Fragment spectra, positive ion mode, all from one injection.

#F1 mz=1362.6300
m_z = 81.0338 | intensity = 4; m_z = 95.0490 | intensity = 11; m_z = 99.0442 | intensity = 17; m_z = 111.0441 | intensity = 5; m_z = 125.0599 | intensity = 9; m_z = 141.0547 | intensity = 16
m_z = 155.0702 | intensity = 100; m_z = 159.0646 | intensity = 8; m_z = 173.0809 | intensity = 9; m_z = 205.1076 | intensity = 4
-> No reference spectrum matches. Formula: undetermined. Low-mass fragments fit 173.0809 C8H13O4+, 155.0702 C8H11O3+, 141.0547 C7H9O3+, 125.0599 C7H9O2+, 99.0442 C5H7O2+, 95.0490 C6H7O+. It comes off at 5.2 min.

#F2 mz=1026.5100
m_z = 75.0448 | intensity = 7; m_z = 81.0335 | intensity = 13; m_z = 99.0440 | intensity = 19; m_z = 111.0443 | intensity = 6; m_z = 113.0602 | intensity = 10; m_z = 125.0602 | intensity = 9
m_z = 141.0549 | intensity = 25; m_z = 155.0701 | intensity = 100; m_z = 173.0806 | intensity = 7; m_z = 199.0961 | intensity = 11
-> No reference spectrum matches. Formula: undetermined. Low-mass fragments fit 155.0701 C8H11O3+, 141.0549 C7H9O3+, 125.0602 C7H9O2+, 113.0602 C6H9O2+, 111.0443 C6H7O2+, 99.0440 C5H7O2+, 81.0335 C5H5O+. It comes off at 5.0 min.

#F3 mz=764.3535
m_z = 95.0491 | intensity = 10 | ion = C6H7O+; m_z = 99.0441 | intensity = 21 | ion = C5H7O2+; m_z = 109.0282 | intensity = 9 | ion = C6H5O2+; m_z = 111.0443 | intensity = 8 | ion = C6H7O2+; m_z = 125.0598 | intensity = 8 | ion = C7H9O2+; m_z = 141.0547 | intensity = 24 | ion = C7H9O3+
m_z = 155.0702 | intensity = 100 | ion = C8H11O3+; m_z = 159.0652 | intensity = 9 | ion = C7H11O4+; m_z = 173.0811 | intensity = 13 | ion = C8H13O4+; m_z = 205.1075 | intensity = 6 | ion = C9H17O5+
-> Likely formula C31H54O20 ([M+NH4]+, ion C31H58NO20+). It comes off at 5.0 min.

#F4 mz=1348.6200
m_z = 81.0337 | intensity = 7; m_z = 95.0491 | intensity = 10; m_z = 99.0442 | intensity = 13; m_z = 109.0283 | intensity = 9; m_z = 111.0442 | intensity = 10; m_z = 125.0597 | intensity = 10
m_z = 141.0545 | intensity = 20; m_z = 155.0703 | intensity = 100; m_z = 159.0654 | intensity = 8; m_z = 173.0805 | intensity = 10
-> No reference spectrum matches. Formula: undetermined. Low-mass fragments fit 159.0654 C7H11O4+, 155.0703 C8H11O3+, 141.0545 C7H9O3+, 125.0597 C7H9O2+, 111.0442 C6H7O2+, 109.0283 C6H5O2+, 99.0442 C5H7O2+, 95.0491 C6H7O+, 81.0337 C5H5O+. It comes off at 4.9 min.

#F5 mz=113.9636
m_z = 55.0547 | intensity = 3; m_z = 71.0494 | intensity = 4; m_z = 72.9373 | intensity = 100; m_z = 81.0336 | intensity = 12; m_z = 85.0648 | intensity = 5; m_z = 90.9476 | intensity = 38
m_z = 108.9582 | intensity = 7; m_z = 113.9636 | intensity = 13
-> Probably not a sample metabolite as such: iron adduct ion, FeC2H4NO+. It comes off at 5.2 min.

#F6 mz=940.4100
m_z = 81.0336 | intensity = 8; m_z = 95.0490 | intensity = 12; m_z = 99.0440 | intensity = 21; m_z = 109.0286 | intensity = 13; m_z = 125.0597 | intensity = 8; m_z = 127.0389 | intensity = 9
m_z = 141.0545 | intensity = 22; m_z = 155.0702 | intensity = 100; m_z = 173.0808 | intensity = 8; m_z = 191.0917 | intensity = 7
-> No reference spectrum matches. Formula: undetermined. Low-mass fragments fit 173.0808 C8H13O4+, 155.0702 C8H11O3+, 141.0545 C7H9O3+, 127.0389 C6H7O3+, 125.0597 C7H9O2+, 109.0286 C6H5O2+, 99.0440 C5H7O2+, 95.0490 C6H7O+, 81.0336 C5H5O+. It comes off at 5.0 min.

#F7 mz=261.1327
m_z = 59.0495 | intensity = 100 | ion = C3H7O+; m_z = 81.0338 | intensity = 34 | ion = C5H5O+; m_z = 84.9597 | intensity = 26; m_z = 103.0755 | intensity = 29 | ion = C5H11O2+; m_z = 109.0285 | intensity = 37 | ion = C6H5O2+; m_z = 111.0443 | intensity = 33 | ion = C6H7O2+
m_z = 113.0599 | intensity = 25 | ion = C6H9O2+; m_z = 127.0391 | intensity = 25 | ion = C6H7O3+; m_z = 141.0543 | intensity = 87 | ion = C7H9O3+; m_z = 185.0811 | intensity = 33 | ion = C9H13O4+
-> Tentative composition C12H21O6+. It comes off at 4.9 min.

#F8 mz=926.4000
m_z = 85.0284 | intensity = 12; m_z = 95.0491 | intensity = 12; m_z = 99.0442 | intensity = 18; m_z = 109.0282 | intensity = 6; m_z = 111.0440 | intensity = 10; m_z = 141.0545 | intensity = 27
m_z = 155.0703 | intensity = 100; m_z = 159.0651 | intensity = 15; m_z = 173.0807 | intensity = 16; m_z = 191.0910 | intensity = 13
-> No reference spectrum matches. Formula: undetermined. Low-mass fragments fit 159.0651 C7H11O4+, 155.0703 C8H11O3+, 141.0545 C7H9O3+, 111.0440 C6H7O2+, 109.0282 C6H5O2+, 99.0442 C5H7O2+, 95.0491 C6H7O+, 85.0284 C4H5O2+. It comes off at 5.1 min.

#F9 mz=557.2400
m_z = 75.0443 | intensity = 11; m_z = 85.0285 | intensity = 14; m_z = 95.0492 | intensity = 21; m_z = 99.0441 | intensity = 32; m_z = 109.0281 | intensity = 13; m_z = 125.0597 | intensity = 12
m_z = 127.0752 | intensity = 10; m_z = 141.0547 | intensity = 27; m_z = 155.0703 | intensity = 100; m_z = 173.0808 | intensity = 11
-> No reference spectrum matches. Formula: undetermined. Low-mass fragments fit 173.0808 C8H13O4+, 155.0703 C8H11O3+, 141.0547 C7H9O3+, 127.0752 C7H11O2+, 125.0597 C7H9O2+, 109.0281 C6H5O2+, 99.0441 C5H7O2+, 95.0492 C6H7O+, 85.0285 C4H5O2+, 75.0443 C3H7O2+. It comes off at 5.1 min.

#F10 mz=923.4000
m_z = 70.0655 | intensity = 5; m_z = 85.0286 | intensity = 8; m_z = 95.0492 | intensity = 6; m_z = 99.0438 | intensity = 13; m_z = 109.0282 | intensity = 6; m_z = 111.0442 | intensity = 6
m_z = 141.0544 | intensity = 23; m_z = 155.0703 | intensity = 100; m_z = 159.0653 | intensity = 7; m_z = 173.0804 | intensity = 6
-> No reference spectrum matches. Formula: undetermined. Low-mass fragments fit 159.0653 C7H11O4+, 155.0703 C8H11O3+, 141.0544 C7H9O3+, 111.0442 C6H7O2+, 109.0282 C6H5O2+, 99.0438 C5H7O2+, 95.0492 C6H7O+, 85.0286 C4H5O2+, 70.0655 C4H8N+. It comes off at 5.0 min.

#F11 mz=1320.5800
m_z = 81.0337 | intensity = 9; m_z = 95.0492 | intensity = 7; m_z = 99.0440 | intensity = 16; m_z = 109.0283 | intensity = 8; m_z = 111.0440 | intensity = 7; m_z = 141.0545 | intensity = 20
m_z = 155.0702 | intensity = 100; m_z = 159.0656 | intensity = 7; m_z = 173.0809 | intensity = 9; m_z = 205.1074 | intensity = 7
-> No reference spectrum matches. Formula: undetermined. Low-mass fragments fit 173.0809 C8H13O4+, 155.0702 C8H11O3+, 141.0545 C7H9O3+, 111.0440 C6H7O2+, 109.0283 C6H5O2+, 99.0440 C5H7O2+, 95.0492 C6H7O+, 81.0337 C5H5O+. It comes off at 5.0 min.

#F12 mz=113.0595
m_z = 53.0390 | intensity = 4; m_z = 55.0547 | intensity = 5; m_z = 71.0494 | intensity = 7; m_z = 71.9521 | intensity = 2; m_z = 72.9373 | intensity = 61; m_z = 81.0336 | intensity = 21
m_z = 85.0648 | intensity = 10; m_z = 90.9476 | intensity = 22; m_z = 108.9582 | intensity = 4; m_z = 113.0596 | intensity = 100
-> Likely formula C6H8O2 ([M+H]+, ion C6H9O2+). It comes off at 5.0 min.

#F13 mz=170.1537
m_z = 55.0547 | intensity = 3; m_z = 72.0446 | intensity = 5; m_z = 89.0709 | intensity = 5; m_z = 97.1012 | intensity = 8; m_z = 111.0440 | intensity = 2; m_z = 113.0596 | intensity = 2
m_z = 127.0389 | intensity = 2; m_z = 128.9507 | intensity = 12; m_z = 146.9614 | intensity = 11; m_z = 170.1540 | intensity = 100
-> Tentative composition C10H20NO+. It comes off at 5.2 min.

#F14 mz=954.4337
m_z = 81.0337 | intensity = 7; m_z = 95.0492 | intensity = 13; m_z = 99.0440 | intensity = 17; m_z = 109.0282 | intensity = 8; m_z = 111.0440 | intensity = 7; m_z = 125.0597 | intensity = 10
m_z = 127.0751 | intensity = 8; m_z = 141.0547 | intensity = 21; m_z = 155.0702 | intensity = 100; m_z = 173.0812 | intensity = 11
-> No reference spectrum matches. Formula: undetermined. Low-mass fragments fit 155.0702 C8H11O3+, 141.0547 C7H9O3+, 127.0751 C7H11O2+, 125.0597 C7H9O2+, 111.0440 C6H7O2+, 109.0282 C6H5O2+, 99.0440 C5H7O2+, 95.0492 C6H7O+, 81.0337 C5H5O+. It comes off at 5.1 min.

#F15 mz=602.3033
m_z = 81.0338 | intensity = 12 | ion = C5H5O+; m_z = 87.0444 | intensity = 5 | ion = C4H7O2+; m_z = 95.0494 | intensity = 12 | ion = C6H7O+; m_z = 99.0439 | intensity = 23 | ion = C5H7O2+; m_z = 111.0441 | intensity = 7 | ion = C6H7O2+; m_z = 113.0595 | intensity = 5 | ion = C6H9O2+
m_z = 125.0603 | intensity = 11 | ion = C7H9O2+; m_z = 141.0543 | intensity = 17 | ion = C7H9O3+; m_z = 155.0702 | intensity = 100 | ion = C8H11O3+; m_z = 173.0810 | intensity = 17 | ion = C8H13O4+
-> Likely formula C25H44O15 ([M+NH4]+, ion C25H48NO15+). It comes off at 5.2 min.

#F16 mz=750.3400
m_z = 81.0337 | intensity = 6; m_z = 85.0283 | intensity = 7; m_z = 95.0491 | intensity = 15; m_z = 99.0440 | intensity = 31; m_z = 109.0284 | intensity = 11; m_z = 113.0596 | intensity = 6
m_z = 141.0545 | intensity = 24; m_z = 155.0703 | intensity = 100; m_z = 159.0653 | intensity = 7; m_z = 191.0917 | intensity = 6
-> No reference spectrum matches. Formula: undetermined. Low-mass fragments fit 159.0653 C7H11O4+, 155.0703 C8H11O3+, 141.0545 C7H9O3+, 113.0596 C6H9O2+, 109.0284 C6H5O2+, 99.0440 C5H7O2+, 95.0491 C6H7O+, 85.0283 C4H5O2+, 81.0337 C5H5O+. It comes off at 5.2 min.

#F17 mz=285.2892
m_z = 69.0702 | intensity = 3; m_z = 81.0336 | intensity = 3; m_z = 91.0544 | intensity = 5 | ion = C7H7+; m_z = 93.0696 | intensity = 5 | ion = C7H9+; m_z = 95.0855 | intensity = 7 | ion = C7H11+; m_z = 109.0286 | intensity = 5
m_z = 225.1638 | intensity = 3; m_z = 240.2321 | intensity = 100 | ion = C15H30NO+; m_z = 241.2351 | intensity = 11; m_z = 285.2898 | intensity = 52 | ion = C17H37N2O+ precursor
-> Tentatively N-[3-(Dimethylamino)propyl]dodecanamide, CCCCCCCCCCCC(=O)NCCCN(C)C or a related isomer (C17H36N2O, [M+H]+). It comes off at 5.1 min.
Chance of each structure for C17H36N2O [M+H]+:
N-[3-(Dimethylamino)propyl]dodecanamide, CCCCCCCCCCCC(=O)NCCCN(C)C (29%)
something else (71%)

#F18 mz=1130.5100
m_z = 81.0335 | intensity = 11 | ion = C5H5O+; m_z = 95.0492 | intensity = 10 | ion = C6H7O+; m_z = 99.0439 | intensity = 15 | ion = C5H7O2+; m_z = 109.0285 | intensity = 11 | ion = C6H5O2+; m_z = 111.0438 | intensity = 8 | ion = C6H7O2+; m_z = 125.0597 | intensity = 7 | ion = C7H9O2+
m_z = 141.0546 | intensity = 22 | ion = C7H9O3+; m_z = 155.0702 | intensity = 100 | ion = C8H11O3+; m_z = 173.0812 | intensity = 10 | ion = C8H13O4+; m_z = 191.0915 | intensity = 8 | ion = C8H15O5+
-> Tentative composition C46H84NO30+. This ion alone may not settle the call. It comes off at 5.0 min.

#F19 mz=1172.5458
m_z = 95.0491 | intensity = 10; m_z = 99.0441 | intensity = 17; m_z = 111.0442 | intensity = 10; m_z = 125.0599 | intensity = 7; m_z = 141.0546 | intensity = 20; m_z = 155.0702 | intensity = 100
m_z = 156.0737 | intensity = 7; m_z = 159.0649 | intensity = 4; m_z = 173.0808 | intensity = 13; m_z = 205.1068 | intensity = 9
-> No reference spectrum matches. Formula: undetermined. Low-mass fragments fit 173.0808 C8H13O4+, 155.0702 C8H11O3+, 141.0546 C7H9O3+, 125.0599 C7H9O2+, 111.0442 C6H7O2+, 99.0441 C5H7O2+, 95.0491 C6H7O+. It comes off at 5.0 min.

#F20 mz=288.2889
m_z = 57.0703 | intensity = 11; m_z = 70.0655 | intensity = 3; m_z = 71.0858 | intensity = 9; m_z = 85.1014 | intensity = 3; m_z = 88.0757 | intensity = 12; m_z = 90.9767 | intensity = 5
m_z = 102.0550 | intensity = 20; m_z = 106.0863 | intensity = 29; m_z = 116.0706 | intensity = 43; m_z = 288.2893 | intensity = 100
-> Composition C17H38NO2+; not identified further. It comes off at 5.1 min.

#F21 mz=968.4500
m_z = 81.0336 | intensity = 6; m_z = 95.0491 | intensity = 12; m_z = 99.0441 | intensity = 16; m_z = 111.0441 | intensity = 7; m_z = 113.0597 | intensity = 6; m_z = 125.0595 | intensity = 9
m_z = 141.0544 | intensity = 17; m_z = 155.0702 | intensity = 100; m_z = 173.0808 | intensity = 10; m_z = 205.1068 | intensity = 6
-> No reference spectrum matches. Formula: undetermined. Low-mass fragments fit 173.0808 C8H13O4+, 155.0702 C8H11O3+, 141.0544 C7H9O3+, 125.0595 C7H9O2+, 113.0597 C6H9O2+, 111.0441 C6H7O2+, 99.0441 C5H7O2+, 95.0491 C6H7O+, 81.0336 C5H5O+. It comes off at 5.1 min.

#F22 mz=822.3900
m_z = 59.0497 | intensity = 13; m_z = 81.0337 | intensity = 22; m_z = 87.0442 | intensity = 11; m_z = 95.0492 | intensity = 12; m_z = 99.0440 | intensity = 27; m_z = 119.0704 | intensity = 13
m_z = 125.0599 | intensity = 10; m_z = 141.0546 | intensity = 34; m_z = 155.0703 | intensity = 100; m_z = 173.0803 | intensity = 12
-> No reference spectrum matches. Formula: undetermined. Low-mass fragments fit 155.0703 C8H11O3+, 141.0546 C7H9O3+, 125.0599 C7H9O2+, 119.0704 C5H11O3+, 99.0440 C5H7O2+, 95.0492 C6H7O+, 87.0442 C4H7O2+, 81.0337 C5H5O+, 59.0497 C3H7O+. It comes off at 5.0 min.

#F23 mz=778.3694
m_z = 81.0338 | intensity = 8 | ion = C5H5O+; m_z = 95.0490 | intensity = 14 | ion = C6H7O+; m_z = 99.0441 | intensity = 18 | ion = C5H7O2+; m_z = 109.0285 | intensity = 7 | ion = C6H5O2+; m_z = 111.0441 | intensity = 8 | ion = C6H7O2+; m_z = 125.0599 | intensity = 11 | ion = C7H9O2+
m_z = 127.0753 | intensity = 9 | ion = C7H11O2+; m_z = 141.0543 | intensity = 19 | ion = C7H9O3+; m_z = 155.0702 | intensity = 100 | ion = C8H11O3+; m_z = 173.0805 | intensity = 11 | ion = C8H13O4+
-> Tentative composition C32H60NO20+. It comes off at 5.2 min.

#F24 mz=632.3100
m_z = 59.0495 | intensity = 14 | ion = C3H7O+; m_z = 81.0336 | intensity = 15 | ion = C5H5O+; m_z = 89.0597 | intensity = 31 | ion = C4H9O2+; m_z = 99.0438 | intensity = 11 | ion = C5H7O2+; m_z = 109.0284 | intensity = 15 | ion = C6H5O2+; m_z = 111.0440 | intensity = 11 | ion = C6H7O2+
m_z = 141.0542 | intensity = 14 | ion = C7H9O3+; m_z = 155.0703 | intensity = 100 | ion = C8H11O3+; m_z = 199.0960 | intensity = 11 | ion = C10H15O4+; m_z = 486.5815 | intensity = 11
-> Tentative composition C26H50NO16+. It comes off at 4.9 min.

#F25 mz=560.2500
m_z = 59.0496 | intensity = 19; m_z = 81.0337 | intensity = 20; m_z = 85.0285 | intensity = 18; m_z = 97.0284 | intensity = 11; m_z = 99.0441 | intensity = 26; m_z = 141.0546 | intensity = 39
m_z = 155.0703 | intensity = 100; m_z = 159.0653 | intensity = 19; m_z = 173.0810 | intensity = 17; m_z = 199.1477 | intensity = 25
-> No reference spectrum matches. Formula candidates: C29H38NO10+, score 0.23. Low-mass fragments fit 173.0810 C8H13O4+, 159.0653 C7H11O4+, 155.0703 C8H11O3+, 141.0546 C7H9O3+, 99.0441 C5H7O2+, 97.0284 C5H5O2+, 85.0285 C4H5O2+, 81.0337 C5H5O+, 59.0496 C3H7O+. It comes off at 5.0 min.

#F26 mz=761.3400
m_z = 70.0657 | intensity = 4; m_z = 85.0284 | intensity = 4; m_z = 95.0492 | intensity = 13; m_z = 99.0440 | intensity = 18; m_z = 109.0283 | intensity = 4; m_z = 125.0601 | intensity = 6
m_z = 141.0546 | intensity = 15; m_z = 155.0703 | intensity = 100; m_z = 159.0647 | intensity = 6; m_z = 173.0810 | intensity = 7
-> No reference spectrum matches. Formula: undetermined. Low-mass fragments fit 173.0810 C8H13O4+, 155.0703 C8H11O3+, 141.0546 C7H9O3+, 125.0601 C7H9O2+, 99.0440 C5H7O2+, 95.0492 C6H7O+. It comes off at 5.0 min.

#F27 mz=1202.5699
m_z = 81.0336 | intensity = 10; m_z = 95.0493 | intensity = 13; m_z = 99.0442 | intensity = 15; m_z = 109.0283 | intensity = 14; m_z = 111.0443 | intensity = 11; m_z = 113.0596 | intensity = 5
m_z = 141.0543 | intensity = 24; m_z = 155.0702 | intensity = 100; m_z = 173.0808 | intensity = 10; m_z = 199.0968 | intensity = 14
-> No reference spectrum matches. Formula: undetermined. Low-mass fragments fit 173.0808 C8H13O4+, 155.0702 C8H11O3+, 141.0543 C7H9O3+, 113.0596 C6H9O2+, 111.0443 C6H7O2+, 109.0283 C6H5O2+, 99.0442 C5H7O2+, 95.0493 C6H7O+, 81.0336 C5H5O+. It comes off at 5.1 min.

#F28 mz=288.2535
m_z = 57.0704 | intensity = 3 | ion = C4H9+; m_z = 59.0495 | intensity = 2 | ion = C3H7O+; m_z = 73.0287 | intensity = 3 | ion = C3H5O2+; m_z = 90.9767 | intensity = 9; m_z = 102.0550 | intensity = 19 | ion = C4H8NO2+; m_z = 116.0706 | intensity = 53 | ion = C5H10NO2+
m_z = 202.8474 | intensity = 3; m_z = 226.8937 | intensity = 3; m_z = 270.2415 | intensity = 3; m_z = 288.2534 | intensity = 100 | ion = C16H34NO3+ precursor
-> [M+H]+ of C16H33NO3; probably 2-(dodecylamino)-3-hydroxybutanoic acid, CCCCCCCCCCCCNC(C(=O)O)C(C)O or a near isomer. It comes off at 5.2 min.
Chance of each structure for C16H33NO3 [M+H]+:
2-(dodecylamino)-3-hydroxybutanoic acid, CCCCCCCCCCCCNC(C(=O)O)C(C)O (35%)
3-[2-hydroxydodecyl(methyl)amino]propanoic acid, CCCCCCCCCCC(O)CN(C)CCC(=O)O (6%)
something else (59%)

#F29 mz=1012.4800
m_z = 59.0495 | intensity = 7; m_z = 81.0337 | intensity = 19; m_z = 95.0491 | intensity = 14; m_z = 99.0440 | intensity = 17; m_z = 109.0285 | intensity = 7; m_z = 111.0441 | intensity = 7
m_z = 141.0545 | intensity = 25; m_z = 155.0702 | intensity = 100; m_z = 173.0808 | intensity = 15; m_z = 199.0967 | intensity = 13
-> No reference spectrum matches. Formula: undetermined. Low-mass fragments fit 155.0702 C8H11O3+, 141.0545 C7H9O3+, 111.0441 C6H7O2+, 109.0285 C6H5O2+, 99.0440 C5H7O2+, 95.0491 C6H7O+, 81.0337 C5H5O+, 59.0495 C3H7O+. It comes off at 4.9 min.

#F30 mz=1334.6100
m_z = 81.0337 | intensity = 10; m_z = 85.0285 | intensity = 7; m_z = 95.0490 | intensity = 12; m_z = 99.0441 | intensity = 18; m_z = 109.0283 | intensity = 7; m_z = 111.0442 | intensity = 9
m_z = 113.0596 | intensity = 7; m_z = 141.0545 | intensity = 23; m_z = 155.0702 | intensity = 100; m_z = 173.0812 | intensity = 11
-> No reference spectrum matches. Formula: undetermined. Low-mass fragments fit 155.0702 C8H11O3+, 141.0545 C7H9O3+, 113.0596 C6H9O2+, 111.0442 C6H7O2+, 109.0283 C6H5O2+, 99.0441 C5H7O2+, 95.0490 C6H7O+, 85.0285 C4H5O2+, 81.0337 C5H5O+. It comes off at 5.2 min.

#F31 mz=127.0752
m_z = 65.0389 | intensity = 2 | ion = C5H5+; m_z = 67.0545 | intensity = 7 | ion = C5H7+; m_z = 69.0337 | intensity = 2; m_z = 71.0494 | intensity = 3 | ion = C4H7O+; m_z = 81.0336 | intensity = 16 | ion = C5H5O+; m_z = 95.0491 | intensity = 50 | ion = C6H7O+
m_z = 97.0647 | intensity = 14 | ion = C6H9O+; m_z = 109.0283 | intensity = 3; m_z = 112.0518 | intensity = 4; m_z = 127.0752 | intensity = 100 | ion = C7H11O2+ precursor
-> Likely formula C7H10O2 ([M+H]+, ion C7H11O2+). It comes off at 5.2 min.

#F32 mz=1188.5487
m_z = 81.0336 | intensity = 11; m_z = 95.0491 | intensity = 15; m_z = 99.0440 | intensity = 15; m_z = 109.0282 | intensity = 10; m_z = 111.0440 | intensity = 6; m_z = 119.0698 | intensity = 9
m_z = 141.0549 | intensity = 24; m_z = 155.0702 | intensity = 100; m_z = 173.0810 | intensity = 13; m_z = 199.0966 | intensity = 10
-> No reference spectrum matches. Formula: undetermined. Low-mass fragments fit 173.0810 C8H13O4+, 155.0702 C8H11O3+, 141.0549 C7H9O3+, 119.0698 C5H11O3+, 111.0440 C6H7O2+, 109.0282 C6H5O2+, 99.0440 C5H7O2+, 95.0491 C6H7O+, 81.0336 C5H5O+. It comes off at 5.0 min.

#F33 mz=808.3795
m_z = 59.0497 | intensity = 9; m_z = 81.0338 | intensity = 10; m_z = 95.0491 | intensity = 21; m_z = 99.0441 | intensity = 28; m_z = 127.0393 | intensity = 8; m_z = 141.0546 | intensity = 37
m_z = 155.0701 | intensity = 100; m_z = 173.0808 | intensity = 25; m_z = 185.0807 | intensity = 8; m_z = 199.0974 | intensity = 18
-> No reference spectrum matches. Formula: undetermined. Low-mass fragments fit 173.0808 C8H13O4+, 155.0701 C8H11O3+, 141.0546 C7H9O3+, 127.0393 C6H7O3+, 99.0441 C5H7O2+, 95.0491 C6H7O+, 81.0338 C5H5O+, 59.0497 C3H7O+. It comes off at 5.1 min.

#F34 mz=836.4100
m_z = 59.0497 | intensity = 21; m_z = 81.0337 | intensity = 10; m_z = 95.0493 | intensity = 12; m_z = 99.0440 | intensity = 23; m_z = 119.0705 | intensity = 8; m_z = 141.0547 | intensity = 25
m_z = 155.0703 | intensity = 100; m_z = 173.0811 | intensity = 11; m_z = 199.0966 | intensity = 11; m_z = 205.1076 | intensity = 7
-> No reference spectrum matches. Formula: undetermined. Low-mass fragments fit 173.0811 C8H13O4+, 155.0703 C8H11O3+, 141.0547 C7H9O3+, 119.0705 C5H11O3+, 99.0440 C5H7O2+, 95.0493 C6H7O+, 81.0337 C5H5O+, 59.0497 C3H7O+. It comes off at 5.1 min.

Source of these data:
Source: Homo sapiens
MS platform: Q Exactive
Extract: 80% methanol
Time: 19:00 h
Material: saliva
Data set: SEED - Saliva Dataset
